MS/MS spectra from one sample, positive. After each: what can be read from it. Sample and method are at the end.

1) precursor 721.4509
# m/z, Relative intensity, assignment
279.159, 1.00, C16H23O4+
155.070, 0.76, C8H11O3+
421.258, 0.46, C24H37O6+
111.081, 0.30, C7H11O+
107.086, 0.30, C8H11+
135.080, 0.26, C9H11O+
181.086, 0.23, C10H13O3+
137.096, 0.21, C9H13O+
139.112, 0.20, C9H15O+
153.091, 0.19, C9H13O2+
125.096, 0.18, C8H13O+
123.081, 0.17, C8H11O+
109.065, 0.17, C7H9O+
403.248, 0.16, C24H35O5+
93.070, 0.16, C7H9+
267.159, 0.15, C15H23O4+
475.305, 0.14, C28H43O6+
261.148, 0.13, C16H21O3+
95.086, 0.13, C7H11+
109.102, 0.11, C8H13+
139.075, 0.11, C8H11O2+
121.101, 0.11, C9H13+
Which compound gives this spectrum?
Tentative composition C40H65O11+. Eluted at 13.6 min.

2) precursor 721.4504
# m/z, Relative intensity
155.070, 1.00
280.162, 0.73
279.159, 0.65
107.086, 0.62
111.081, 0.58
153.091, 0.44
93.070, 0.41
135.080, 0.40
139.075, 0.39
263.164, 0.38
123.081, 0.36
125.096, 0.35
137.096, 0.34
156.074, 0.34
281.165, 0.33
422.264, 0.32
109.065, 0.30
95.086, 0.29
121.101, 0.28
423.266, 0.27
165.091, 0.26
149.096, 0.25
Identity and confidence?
Small ions: 155.070 C8H11O3+, 153.091 C9H13O2+, 149.096 C10H13O+, 137.096 C9H13O+, 135.080 C9H11O+, 125.096 C8H13O+, 123.081 C8H11O+, 121.101 C9H13+, 111.081 C7H11O+, 109.065 C7H9O+, 107.086 C8H11+, 95.086 C7H11+, 93.070 C7H9+. No confident formula. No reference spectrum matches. Eluted at 13.6 min.

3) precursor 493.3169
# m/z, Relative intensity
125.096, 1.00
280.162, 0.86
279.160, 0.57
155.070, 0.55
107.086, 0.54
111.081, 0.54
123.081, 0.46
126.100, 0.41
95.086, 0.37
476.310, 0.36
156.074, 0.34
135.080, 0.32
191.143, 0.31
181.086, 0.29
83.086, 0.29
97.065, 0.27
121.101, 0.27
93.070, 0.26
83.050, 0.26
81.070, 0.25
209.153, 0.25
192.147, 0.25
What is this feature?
Small ions: 155.070 C8H11O3+, 135.080 C9H11O+, 125.096 C8H13O+, 123.081 C8H11O+, 121.101 C9H13+, 111.081 C7H11O+, 107.086 C8H11+, 97.065 C6H9O+, 95.086 C7H11+, 93.070 C7H9+, 83.086 C6H11+, 83.050 C5H7O+, 81.070 C6H9+. No confident formula. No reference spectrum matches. Eluted at 13.6 min.

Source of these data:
Acquired on: Q Exactive
This injection: medium: modified MYM agar; run type: medium control; extract: ethyl acetate
Data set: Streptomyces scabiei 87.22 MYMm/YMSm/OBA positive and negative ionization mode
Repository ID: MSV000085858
